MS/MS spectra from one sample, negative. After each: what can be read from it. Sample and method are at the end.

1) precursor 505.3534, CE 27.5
{"ions": [[59.0137, 5, "C2H3O2-"], [60.9931, 25, "CHO3-"], [71.0500, 11, "C4H7O-"], [205.1593, 6, "C14H21O-"], [300.0277, 8], [409.3089, 5], [425.3435, 22, "C29H45O2- (CH4O4 lost)"], [443.3558, 29], [445.3315, 11, "C28H45O4- (C2H4O2 lost)"], [461.3643, 5, "C29H49O4- (CO2 lost)"], [487.3422, 5, "C30H47O5- (H2O lost)"], [505.3537, 999, "precursor"]]}
Result: Ion formula C30H49O6-; adduct and structure open. Class: Prenol lipids. Confidence 0.99.

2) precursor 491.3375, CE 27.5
{"ions": [[59.0138, 999, "C2H3O2-"], [71.0500, 33], [295.2266, 33], [345.2431, 60, "C22H33O3-"], [447.3770, 57], [473.3286, 124, "C29H45O5- (H2O lost)"], [491.3385, 582, "precursor"]]}
Result: Likely formula C29H48O6 ([M-H]-, ion C29H47O6-). Class: Steroids and steroid derivatives. Confidence 0.81.

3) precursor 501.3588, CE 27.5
{"ions": [[59.0138, 999, "C2H3O2-"], [61.9881, 31], [194.9370, 31], [501.3528, 328]]}
Result: Likely formula C31H50O5 ([M-H]-, ion C31H49O5-). Confidence 0.72.

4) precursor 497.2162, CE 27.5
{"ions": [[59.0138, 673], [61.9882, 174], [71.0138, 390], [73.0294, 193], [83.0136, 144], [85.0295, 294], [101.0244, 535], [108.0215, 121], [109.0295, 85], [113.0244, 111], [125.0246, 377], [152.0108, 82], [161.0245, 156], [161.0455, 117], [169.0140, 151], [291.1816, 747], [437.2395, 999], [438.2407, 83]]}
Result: Small ions: 125.0246 C6H5O3-, 113.0244 C5H5O3-, 109.0295 C6H5O2-, 101.0244 C4H5O3-, 85.0295 C4H5O2-, 83.0136 C4H3O2-, 73.0294 C3H5O2-, 71.0138 C3H3O2-, 59.0138 C2H3O2-.

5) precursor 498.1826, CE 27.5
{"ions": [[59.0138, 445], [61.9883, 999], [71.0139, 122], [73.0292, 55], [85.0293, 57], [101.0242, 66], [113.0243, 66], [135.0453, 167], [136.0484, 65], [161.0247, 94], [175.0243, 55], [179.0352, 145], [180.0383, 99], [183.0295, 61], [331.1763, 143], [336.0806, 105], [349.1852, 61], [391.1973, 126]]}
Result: Small ions: 113.0243 C5H5O3-, 101.0242 C4H5O3-, 85.0293 C4H5O2-, 73.0292 C3H5O2-, 71.0139 C3H3O2-, 59.0138 C2H3O2-.

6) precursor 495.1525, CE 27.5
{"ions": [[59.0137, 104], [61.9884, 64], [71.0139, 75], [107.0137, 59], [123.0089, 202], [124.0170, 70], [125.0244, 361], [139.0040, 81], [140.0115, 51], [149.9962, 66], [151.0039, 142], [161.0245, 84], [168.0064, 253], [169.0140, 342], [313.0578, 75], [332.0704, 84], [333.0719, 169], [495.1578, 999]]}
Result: Small ions: 125.0244 C6H5O3-, 71.0139 C3H3O2-, 59.0137 C2H3O2-.

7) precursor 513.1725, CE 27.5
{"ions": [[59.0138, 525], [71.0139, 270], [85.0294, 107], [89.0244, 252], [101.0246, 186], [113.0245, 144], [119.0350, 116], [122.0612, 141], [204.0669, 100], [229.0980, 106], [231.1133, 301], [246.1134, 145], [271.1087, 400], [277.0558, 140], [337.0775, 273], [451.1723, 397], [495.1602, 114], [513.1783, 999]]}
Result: Small ions: 122.0612 C7H8NO-, 119.0350 C4H7O4-, 113.0245 C5H5O3-, 101.0246 C4H5O3-, 89.0244 C3H5O3-, 85.0294 C4H5O2-, 71.0139 C3H3O2-, 59.0138 C2H3O2-.

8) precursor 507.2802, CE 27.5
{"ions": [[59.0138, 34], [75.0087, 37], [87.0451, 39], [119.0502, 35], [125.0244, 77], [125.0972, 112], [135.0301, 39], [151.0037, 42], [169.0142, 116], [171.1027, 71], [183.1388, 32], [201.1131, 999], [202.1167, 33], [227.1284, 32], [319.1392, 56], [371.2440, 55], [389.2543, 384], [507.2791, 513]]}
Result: Small ions: 171.1027 C9H15O3-, 125.0972 C8H13O-, 125.0244 C6H5O3-.

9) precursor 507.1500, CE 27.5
{"ions": [[59.0138, 42, "C2H3O2-"], [121.0295, 41, "C7H5O2-"], [122.0372, 39], [125.0246, 59, "C6H5O3-"], [133.0295, 45, "C8H5O2-"], [134.0374, 377, "C8H6O2-•"], [137.0244, 58, "C7H5O3-"], [149.0242, 85, "C8H5O3-"], [149.0608, 123, "C9H9O2-"], [150.0322, 416, "C8H6O3-•"], [161.0241, 99, "C9H5O3-"], [165.0556, 476, "C9H9O3-"], [169.0144, 85, "C7H5O5-"], [178.0270, 242, "C9H6O4-•"], [193.0505, 999, "C10H9O4-"], [195.0661, 373, "C10H11O4-"], [341.1028, 40, "C19H17O6-"], [389.1245, 46, "C20H21O8-"]]}
Result: Likely formula C24H28O12 ([M-H]-, ion C24H27O12-). Confidence 0.84.

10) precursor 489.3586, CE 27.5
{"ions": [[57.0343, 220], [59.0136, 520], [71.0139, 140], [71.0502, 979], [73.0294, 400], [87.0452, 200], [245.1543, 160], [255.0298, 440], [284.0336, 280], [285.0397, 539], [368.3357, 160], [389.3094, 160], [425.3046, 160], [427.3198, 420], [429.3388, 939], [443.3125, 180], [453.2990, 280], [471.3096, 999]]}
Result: Neutral losses: C2H4O2 to 429.3388. Small ions: 87.0452 C4H7O2-, 73.0294 C3H5O2-, 71.0502 C4H7O-, 71.0139 C3H3O2-, 59.0136 C2H3O2-, 57.0343 C3H5O-.

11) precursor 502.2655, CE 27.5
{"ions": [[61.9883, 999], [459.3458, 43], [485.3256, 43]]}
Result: Ion formula probably C24H40NO10-. Confidence 0.89.

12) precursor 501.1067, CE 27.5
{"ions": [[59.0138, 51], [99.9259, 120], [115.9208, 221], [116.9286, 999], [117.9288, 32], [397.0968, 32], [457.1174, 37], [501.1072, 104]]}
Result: Likely inorganic or metal-containing ion. Confidence 0.80.

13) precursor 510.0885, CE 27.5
{"ions": [[61.9883, 190], [107.0138, 43], [109.0292, 32], [151.0035, 142], [163.0038, 44], [178.9984, 69], [243.0289, 78], [245.0440, 34], [255.0298, 255], [271.0247, 474], [272.0301, 34], [300.0273, 645, "C15H8O7-•"], [301.0352, 451, "C15H9O7-"], [302.0354, 35], [447.0930, 999], [448.0970, 41]]}
Result: Ion formula probably C21H20NO14-. Confidence 0.58.

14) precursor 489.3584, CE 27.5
{"ions": [[59.0138, 9, "C2H3O2-"], [71.0138, 6, "C3H3O2-"], [71.0501, 20, "C4H7O-"], [73.0296, 9, "C3H5O2-"], [109.0661, 5, "C7H9O-"], [427.3242, 8], [429.3372, 67, "C28H45O3- (C2H4O2 lost)"], [430.3409, 5], [471.3101, 14], [489.3606, 999, "precursor"]]}
Result: Ion formula probably C30H49O5-. Confidence 0.54.

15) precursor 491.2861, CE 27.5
{"ions": [[59.0138, 51, "C2H3O2-"], [61.9883, 93], [71.0137, 33], [125.0974, 39], [133.0294, 43, "C8H5O2-"], [161.0245, 107, "C9H5O3-"], [171.1026, 103, "C9H15O3-"], [185.1180, 44, "C10H17O3-"], [227.1282, 33], [373.2590, 999, "C20H37O6-"], [374.2628, 75], [491.2855, 327, "precursor"]]}
Result: Ion formula probably C24H43O10-. Confidence 0.65.

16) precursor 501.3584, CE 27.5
{"ions": [[59.0138, 74, "C2H3O2-"], [332.8330, 5], [469.3330, 18, "C30H45O4- (CH4O lost)"], [501.3590, 999, "precursor"]]}
Result: Likely formula C31H50O5 ([M-H]-, ion C31H49O5-). Confidence 0.84.

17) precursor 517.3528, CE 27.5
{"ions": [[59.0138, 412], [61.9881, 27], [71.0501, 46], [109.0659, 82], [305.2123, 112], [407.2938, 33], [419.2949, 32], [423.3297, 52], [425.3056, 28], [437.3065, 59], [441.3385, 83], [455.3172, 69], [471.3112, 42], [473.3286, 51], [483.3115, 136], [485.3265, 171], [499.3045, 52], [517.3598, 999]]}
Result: Neutral losses: CH4O to 485.3265, C2H6O to 471.3112. Formula candidates: C31H49O6-, score 0.67. If right, neutral C31H50O6, [M-H]-. If C31H49O6-: main product ions: 485.3265 C30H45O5-, 483.3115 C30H43O5-, 473.3286 C29H45O5-, 471.3112 C29H43O5-, 455.3172 C29H43O4-, 441.3385 C29H45O3-, 437.3065 C29H41O3-, 425.3056 C28H41O3-, 419.2949 C29H39O2-, 305.2123 C19H29O3-, 109.0659 C7H9O-, 71.0501 C4H7O-, 59.0138 C2H3O2-.

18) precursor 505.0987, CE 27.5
{"ions": [[59.0138, 51, "C2H3O2-"], [63.0240, 39], [65.0032, 68, "C4HO-"], [83.0138, 47, "C4H3O2-"], [107.0139, 150], [121.0296, 102, "C7H5O2-"], [145.0296, 32], [151.0036, 533], [178.9986, 220], [255.0301, 54], [271.0247, 86], [273.0408, 32], [300.0273, 130, "C15H8O7-•"], [301.0352, 999, "C15H9O7-"], [302.0384, 55], [505.0986, 280, "precursor"]]}
Result: [M-H]- of C23H22O13; probably Quercetin-3-O-glucosyl-6''-acetate, CC(=O)OCC1OC(Oc2c(-c3ccc(O)c(O)c3)oc3cc(O)cc(O)c3c2=O)C(O)C(O)C1O or a near isomer. Class: Flavonoids. Confidence 0.76.

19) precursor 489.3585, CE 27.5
{"ions": [[57.0344, 33, "C3H5O-"], [59.0138, 85, "C2H3O2-"], [71.0501, 118, "C4H7O-"], [73.0294, 74, "C3H5O2-"], [109.0659, 26, "C7H9O-"], [284.0327, 37], [285.0401, 45], [345.2430, 40, "C22H33O3-"], [353.2838, 24], [405.2659, 33, "C24H37O5- (C6H12 lost)"], [417.2629, 38], [427.3217, 39, "C28H43O3- (C2H6O2 lost)"], [429.3399, 83], [443.3145, 30], [459.3087, 26], [471.3109, 177], [472.3153, 29], [489.3591, 999, "precursor"]]}
Result: Ion formula probably C30H49O5-. Confidence 0.66.

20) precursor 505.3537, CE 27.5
{"ions": [[59.0138, 11, "C2H3O2-"], [71.0141, 7, "C3H3O2-"], [71.0502, 14, "C4H7O-"], [271.0248, 7], [300.0283, 11], [305.2129, 6, "C19H29O3-"], [317.2126, 8, "C20H29O3-"], [379.3016, 10, "C27H39O-"], [445.2075, 6], [505.3549, 999, "precursor"]]}
Result: Ion formula probably C30H49O6-. Confidence 0.83.

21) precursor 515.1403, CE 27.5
{"ions": [[59.0137, 38], [67.0189, 31], [85.0295, 52, "C4H5O2-"], [87.0087, 56, "C3H3O3-"], [93.0346, 203, "C6H5O-"], [133.0295, 31], [135.0453, 164, "C8H7O2-"], [161.0244, 136, "C9H5O3-"], [173.0449, 68, "C7H9O5-"], [179.0349, 135, "C9H7O4-"], [191.0560, 999, "C7H11O6-"], [193.0503, 31], [353.0885, 88, "C16H17O9-"], [395.0990, 34], [515.1400, 666, "precursor"]]}
Result: Ion formula C22H27O14-; adduct and structure open. Confidence 1.00.

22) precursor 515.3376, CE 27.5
{"ions": [[59.0138, 999, "C2H3O2-"], [61.9883, 160]]}
Result: Ion formula probably C31H47O6-. Confidence 0.88.

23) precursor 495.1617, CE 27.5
{"ions": [[59.0138, 188, "C2H3O2-"], [71.0138, 88, "C3H3O2-"], [89.0244, 83, "C3H5O3-"], [101.0244, 51, "C4H5O3-"], [108.0455, 91, "C6H6NO-"], [119.0348, 33], [136.0768, 162, "C8H10NO-"], [162.0559, 54, "C9H8NO2-"], [253.0983, 42, "C15H13N2O2-"], [271.1086, 999, "C15H15N2O3-"], [272.1120, 56], [495.1595, 64, "precursor"]]}
Result: Likely formula C22H28N2O11 ([M-H]-, ion C22H27N2O11-). Confidence 0.81.

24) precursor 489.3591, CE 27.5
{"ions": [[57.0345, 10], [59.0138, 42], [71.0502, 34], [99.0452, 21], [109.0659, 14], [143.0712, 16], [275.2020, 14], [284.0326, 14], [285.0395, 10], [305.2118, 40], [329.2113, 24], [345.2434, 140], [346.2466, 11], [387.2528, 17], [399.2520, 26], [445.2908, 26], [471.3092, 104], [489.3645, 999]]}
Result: Small ions: 143.0712 C7H11O3-, 109.0659 C7H9O-, 99.0452 C5H7O2-, 71.0502 C4H7O-, 59.0138 C2H3O2-, 57.0345 C3H5O-.

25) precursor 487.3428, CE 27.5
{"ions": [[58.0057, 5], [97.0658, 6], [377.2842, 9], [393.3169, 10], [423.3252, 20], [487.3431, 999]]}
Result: Ion formula C30H47O5-; adduct and structure open.

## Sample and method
Organism listed for the study: Rosa multiflora
Mass spectrometer: Q Exactive
Dataset: Reference metabolome of Rosa multiflora, several tissues, redundant spectra removed
